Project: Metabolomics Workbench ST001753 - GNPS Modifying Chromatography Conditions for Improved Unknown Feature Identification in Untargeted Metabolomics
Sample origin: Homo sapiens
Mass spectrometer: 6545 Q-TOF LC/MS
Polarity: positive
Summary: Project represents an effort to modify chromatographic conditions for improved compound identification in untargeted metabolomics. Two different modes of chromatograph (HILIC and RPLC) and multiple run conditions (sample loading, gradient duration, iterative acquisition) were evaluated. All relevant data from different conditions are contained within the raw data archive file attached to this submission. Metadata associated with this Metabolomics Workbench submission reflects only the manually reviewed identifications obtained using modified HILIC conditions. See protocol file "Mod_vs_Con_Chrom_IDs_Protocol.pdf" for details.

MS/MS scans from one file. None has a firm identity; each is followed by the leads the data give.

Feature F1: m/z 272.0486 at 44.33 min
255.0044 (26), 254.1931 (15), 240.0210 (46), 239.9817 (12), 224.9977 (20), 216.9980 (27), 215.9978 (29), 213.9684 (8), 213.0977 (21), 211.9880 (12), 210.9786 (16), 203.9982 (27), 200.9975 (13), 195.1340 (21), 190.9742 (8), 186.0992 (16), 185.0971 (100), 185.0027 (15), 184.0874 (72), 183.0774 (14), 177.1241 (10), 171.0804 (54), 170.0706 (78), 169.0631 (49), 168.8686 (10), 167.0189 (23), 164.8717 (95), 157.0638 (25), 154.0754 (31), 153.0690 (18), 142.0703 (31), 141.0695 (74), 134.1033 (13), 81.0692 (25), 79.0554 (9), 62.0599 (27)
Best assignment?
Mass differences fit CH4O to 240.0210. By mass alone: 141.0695 C11H9+, 62.0599 C2H8NO+.

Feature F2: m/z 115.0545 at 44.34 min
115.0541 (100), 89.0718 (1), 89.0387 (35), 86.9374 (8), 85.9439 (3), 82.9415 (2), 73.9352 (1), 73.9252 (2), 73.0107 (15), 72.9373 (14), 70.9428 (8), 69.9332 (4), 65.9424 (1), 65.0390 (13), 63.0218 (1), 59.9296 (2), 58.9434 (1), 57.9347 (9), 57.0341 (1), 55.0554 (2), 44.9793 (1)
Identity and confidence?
Composition C9H7+; not identified further.

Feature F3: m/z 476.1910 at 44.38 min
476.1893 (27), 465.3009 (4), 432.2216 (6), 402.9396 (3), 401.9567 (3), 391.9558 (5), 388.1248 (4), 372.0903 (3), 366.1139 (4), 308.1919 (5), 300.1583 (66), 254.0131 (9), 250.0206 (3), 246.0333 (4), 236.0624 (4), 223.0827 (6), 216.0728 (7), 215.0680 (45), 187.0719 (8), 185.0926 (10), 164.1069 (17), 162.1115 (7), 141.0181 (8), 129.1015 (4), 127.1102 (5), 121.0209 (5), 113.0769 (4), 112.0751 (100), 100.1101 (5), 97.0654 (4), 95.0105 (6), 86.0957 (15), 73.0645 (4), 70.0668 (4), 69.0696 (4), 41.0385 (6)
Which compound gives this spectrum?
Mass differences fit C6H8O6 to 300.1583. By mass alone: 86.0957 C5H12N+, 41.0385 C3H5+.

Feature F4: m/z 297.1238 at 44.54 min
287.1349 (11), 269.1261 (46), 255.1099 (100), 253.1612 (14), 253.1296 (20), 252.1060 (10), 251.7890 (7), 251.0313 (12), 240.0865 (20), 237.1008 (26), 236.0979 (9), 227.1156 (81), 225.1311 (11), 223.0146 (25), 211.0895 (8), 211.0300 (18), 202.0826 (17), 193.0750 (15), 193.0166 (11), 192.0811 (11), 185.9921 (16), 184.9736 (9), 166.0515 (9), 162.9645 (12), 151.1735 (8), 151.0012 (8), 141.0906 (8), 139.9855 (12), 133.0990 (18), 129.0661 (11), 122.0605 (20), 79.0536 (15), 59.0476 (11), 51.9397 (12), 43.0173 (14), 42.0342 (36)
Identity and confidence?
C17H17N2O3+; most likely C17H16N2O3 as [M+H]+. No structure assigned. Some main peaks are unassigned, so the spectrum may be mixed.

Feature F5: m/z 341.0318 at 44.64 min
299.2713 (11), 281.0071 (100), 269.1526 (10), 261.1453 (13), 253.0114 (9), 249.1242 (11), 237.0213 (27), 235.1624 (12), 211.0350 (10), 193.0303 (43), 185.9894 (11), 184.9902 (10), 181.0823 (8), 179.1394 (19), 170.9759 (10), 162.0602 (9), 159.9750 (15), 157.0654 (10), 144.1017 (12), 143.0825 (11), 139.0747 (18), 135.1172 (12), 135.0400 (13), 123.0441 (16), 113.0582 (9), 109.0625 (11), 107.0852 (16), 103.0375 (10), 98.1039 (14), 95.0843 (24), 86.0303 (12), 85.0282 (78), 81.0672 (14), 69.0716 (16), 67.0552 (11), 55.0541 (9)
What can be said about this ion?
By mass alone: 135.1172 C10H15+, 107.0852 C8H11+, 85.0282 C4H5O2+, 67.0552 C5H7+, 55.0541 C4H7+.

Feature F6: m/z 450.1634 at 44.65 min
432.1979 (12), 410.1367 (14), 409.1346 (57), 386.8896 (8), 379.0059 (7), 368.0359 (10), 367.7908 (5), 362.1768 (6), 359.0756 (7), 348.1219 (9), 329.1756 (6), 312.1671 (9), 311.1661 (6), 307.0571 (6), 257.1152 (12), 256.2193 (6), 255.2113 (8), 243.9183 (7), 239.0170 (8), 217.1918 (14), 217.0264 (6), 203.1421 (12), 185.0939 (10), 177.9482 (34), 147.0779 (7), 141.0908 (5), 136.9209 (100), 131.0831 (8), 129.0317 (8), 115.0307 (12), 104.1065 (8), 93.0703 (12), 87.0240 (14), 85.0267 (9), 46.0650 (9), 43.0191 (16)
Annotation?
By mass alone: 104.1065 C5H14NO+, 93.0703 C7H9+, 46.0650 C2H8N+.

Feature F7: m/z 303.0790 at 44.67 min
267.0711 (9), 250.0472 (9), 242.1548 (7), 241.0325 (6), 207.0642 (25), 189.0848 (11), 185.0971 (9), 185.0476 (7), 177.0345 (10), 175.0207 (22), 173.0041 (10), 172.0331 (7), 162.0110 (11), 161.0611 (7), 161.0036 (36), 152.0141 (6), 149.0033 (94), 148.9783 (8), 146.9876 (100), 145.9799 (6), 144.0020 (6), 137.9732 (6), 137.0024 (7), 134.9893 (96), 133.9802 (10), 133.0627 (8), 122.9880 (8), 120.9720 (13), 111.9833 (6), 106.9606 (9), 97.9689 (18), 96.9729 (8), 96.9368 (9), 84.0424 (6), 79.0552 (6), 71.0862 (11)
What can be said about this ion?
By mass alone: 79.0552 C6H7+, 71.0862 C5H11+.

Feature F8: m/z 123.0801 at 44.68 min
123.0806 (74, C8H11O+ (precursor)), 108.0542 (19), 106.0508 (9), 95.0846 (24, C7H11+ (CO lost)), 95.0489 (29, C6H7O+ (C2H4 lost)), 94.9556 (4), 92.9904 (9), 91.0552 (5, C7H7+ (CH4O lost)), 86.9960 (9), 81.9362 (62), 81.0699 (44, C6H9+ (C2H2O lost)), 81.0431 (5), 80.0475 (3), 79.0551 (52, C6H7+ (C2H4O lost)), 77.0379 (54, C6H5+ (C2H6O lost)), 76.9969 (28), 71.9354 (15), 67.0543 (100, C5H7+ (C3H4O lost)), 65.0369 (23), 64.9972 (2), 62.9808 (10), 60.9872 (3), 55.9340 (10), 55.0540 (45, C4H7+ (C4H4O lost)), 53.0391 (21, C4H5+ (C4H6O lost)), 46.9842 (3), 44.9899 (6), 43.0535 (6, C3H7+ (C5H4O lost)), 43.0173 (48, C2H3O+ (C6H8 lost)), 41.0403 (13)
Annotation?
C8H11O+; most likely C8H10O as [M+H]+. No structure assigned. (p = 0.77)

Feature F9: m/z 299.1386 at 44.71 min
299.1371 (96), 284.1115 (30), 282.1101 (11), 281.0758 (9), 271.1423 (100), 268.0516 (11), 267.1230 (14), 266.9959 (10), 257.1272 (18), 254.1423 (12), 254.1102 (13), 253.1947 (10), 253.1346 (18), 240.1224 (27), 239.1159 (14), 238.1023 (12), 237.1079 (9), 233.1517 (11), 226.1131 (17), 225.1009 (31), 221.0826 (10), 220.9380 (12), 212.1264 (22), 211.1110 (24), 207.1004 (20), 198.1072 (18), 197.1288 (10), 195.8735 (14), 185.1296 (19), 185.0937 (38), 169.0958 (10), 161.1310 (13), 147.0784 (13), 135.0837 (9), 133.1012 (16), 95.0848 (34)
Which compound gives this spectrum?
Ion formula probably C17H19N2O3+.

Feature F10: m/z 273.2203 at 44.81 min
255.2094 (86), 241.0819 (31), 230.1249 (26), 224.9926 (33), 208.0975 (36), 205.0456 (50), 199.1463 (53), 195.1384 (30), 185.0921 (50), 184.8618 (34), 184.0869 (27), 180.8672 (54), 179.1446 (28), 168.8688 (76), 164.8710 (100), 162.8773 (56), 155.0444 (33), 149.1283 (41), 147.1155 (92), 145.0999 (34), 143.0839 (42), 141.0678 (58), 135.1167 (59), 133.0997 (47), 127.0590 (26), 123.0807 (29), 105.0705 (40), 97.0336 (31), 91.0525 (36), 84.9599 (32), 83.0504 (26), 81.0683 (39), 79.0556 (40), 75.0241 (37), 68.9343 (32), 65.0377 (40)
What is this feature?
Mass differences fit H2O to 255.2094. By mass alone: 135.1167 C10H15+, 105.0705 C8H9+.

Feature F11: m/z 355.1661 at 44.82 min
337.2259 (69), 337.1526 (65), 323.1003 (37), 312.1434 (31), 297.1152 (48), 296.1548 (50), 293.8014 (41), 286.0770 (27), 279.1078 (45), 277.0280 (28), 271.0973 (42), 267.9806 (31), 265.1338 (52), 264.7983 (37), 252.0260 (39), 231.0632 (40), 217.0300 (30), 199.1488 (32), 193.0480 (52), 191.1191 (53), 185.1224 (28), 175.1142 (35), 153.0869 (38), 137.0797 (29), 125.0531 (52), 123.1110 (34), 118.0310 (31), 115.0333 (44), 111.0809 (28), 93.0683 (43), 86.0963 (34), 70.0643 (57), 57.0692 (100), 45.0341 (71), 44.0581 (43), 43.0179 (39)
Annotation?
Ion formula probably C20H23N2O4+.

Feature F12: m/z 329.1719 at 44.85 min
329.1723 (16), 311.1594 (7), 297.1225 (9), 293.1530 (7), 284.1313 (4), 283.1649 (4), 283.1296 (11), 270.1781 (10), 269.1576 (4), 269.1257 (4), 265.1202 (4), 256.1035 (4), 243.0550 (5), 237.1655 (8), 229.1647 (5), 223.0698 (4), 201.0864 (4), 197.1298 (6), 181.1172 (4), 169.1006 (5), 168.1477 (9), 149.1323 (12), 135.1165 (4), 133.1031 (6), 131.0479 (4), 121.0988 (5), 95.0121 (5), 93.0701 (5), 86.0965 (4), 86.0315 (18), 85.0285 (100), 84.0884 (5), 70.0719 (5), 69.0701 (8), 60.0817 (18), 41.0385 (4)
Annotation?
Mass differences fit C2H6O to 283.1296. By mass alone: 169.1006 C13H13+, 149.1323 C11H17+, 93.0701 C7H9+, 85.0285 C4H5O2+, 69.0701 C5H9+, 60.0817 C3H10N+.

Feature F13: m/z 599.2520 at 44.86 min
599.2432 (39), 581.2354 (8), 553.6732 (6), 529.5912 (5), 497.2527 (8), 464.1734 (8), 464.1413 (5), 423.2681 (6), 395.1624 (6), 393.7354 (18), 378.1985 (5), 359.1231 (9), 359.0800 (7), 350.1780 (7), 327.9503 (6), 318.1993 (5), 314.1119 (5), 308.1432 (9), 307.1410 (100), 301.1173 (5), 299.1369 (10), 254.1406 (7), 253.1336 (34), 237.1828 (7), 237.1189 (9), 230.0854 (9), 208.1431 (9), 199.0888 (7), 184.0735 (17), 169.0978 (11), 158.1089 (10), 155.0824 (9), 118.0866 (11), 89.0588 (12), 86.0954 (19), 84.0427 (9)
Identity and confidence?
By mass alone: 118.0866 C5H12NO2+, 89.0588 C4H9O2+, 86.0954 C5H12N+.

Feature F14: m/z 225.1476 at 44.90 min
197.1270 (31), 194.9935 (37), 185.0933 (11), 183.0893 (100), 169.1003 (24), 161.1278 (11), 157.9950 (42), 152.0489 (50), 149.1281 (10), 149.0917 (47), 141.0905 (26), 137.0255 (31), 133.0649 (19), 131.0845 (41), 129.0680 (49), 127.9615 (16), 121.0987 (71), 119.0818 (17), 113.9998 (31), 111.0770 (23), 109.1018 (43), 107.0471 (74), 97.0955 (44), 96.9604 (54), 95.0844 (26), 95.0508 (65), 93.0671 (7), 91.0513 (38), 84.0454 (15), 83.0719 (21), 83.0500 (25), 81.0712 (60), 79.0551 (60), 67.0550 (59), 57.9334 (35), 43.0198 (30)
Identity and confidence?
Ion formula probably C13H21O3+. The call may need more than this one scan. Some main peaks are unassigned, so the spectrum may be mixed.

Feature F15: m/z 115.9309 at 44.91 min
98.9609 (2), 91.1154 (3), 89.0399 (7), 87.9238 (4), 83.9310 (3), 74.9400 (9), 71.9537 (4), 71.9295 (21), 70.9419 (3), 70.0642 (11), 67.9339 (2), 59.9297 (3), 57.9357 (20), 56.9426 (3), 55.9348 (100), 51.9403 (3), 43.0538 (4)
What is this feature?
Likely inorganic or metal-containing ion. (p = 0.80)

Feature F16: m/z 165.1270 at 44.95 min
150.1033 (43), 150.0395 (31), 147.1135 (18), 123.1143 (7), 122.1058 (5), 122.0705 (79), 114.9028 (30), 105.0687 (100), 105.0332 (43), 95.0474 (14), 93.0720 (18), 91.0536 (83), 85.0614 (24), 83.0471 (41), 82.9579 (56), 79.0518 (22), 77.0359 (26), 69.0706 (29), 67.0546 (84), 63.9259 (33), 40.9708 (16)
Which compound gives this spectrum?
C11H17O+; most likely C11H16O as [M+H]+. No structure assigned.
